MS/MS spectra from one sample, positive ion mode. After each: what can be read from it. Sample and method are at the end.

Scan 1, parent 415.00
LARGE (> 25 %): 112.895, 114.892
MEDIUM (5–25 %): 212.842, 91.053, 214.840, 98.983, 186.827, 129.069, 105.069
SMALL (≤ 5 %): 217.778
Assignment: Reads as inorganic or metal-containing ion. RT = 1.9 min

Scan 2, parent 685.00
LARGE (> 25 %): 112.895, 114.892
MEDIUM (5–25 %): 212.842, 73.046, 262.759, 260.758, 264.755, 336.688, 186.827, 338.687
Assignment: Reads as inorganic or metal-containing ion. RT = 1.9 min

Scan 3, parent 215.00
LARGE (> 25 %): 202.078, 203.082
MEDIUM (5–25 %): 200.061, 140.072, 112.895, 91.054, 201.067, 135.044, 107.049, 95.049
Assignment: Small ions: 107.049 C7H7O+, 95.049 C6H7O+, 91.054 C7H7+. No formula scored well. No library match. RT = 1.9 min

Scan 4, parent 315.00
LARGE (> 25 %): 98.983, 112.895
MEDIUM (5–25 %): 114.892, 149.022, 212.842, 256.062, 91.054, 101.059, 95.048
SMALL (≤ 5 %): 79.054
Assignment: Reads as inorganic or metal-containing ion. RT = 1.9 min

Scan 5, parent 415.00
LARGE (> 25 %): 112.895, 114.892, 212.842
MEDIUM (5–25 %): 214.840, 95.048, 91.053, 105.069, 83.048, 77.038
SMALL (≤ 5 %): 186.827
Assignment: Reads as inorganic or metal-containing ion. RT = 1.9 min

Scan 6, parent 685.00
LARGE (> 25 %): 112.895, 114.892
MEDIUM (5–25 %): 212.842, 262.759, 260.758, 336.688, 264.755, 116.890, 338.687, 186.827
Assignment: Reads as inorganic or metal-containing ion. RT = 1.9 min

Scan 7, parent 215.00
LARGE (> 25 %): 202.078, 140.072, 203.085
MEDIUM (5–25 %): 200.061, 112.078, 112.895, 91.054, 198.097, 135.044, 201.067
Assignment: Small ions: 91.054 C7H7+. No formula scored well. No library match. RT = 1.9 min

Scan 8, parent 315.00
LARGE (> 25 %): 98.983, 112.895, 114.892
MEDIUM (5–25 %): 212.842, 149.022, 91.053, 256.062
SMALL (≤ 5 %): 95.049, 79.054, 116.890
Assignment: Reads as inorganic or metal-containing ion. RT = 1.9 min

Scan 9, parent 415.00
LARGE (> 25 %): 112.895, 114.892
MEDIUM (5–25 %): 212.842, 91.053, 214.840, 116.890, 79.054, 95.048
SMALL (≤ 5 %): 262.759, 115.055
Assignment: Reads as inorganic or metal-containing ion. RT = 1.9 min

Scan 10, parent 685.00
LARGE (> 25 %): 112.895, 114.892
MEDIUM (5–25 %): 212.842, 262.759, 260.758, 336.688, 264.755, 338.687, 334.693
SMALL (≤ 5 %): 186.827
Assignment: Reads as inorganic or metal-containing ion. RT = 1.9 min

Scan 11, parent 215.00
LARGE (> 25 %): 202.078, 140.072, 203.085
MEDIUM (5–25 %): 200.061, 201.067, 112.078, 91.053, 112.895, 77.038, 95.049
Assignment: Small ions: 95.049 C6H7O+. No formula scored well. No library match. RT = 1.9 min

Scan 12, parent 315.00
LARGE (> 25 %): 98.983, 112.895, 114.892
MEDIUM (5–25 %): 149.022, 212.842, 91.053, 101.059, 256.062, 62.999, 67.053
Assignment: Reads as inorganic or metal-containing ion. RT = 1.9 min

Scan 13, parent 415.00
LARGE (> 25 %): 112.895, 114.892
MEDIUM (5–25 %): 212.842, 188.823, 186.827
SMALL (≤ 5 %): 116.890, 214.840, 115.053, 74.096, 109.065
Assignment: Reads as inorganic or metal-containing ion. RT = 1.9 min

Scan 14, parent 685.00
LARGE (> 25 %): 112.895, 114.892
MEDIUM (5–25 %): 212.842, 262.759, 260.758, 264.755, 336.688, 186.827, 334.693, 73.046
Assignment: Reads as inorganic or metal-containing ion. RT = 1.9 min

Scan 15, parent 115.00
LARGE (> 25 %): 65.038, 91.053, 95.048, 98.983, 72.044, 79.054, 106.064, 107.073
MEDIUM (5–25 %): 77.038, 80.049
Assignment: No formula scored well. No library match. RT = 1.9 min

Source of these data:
Species named by the depositors: Water
Sample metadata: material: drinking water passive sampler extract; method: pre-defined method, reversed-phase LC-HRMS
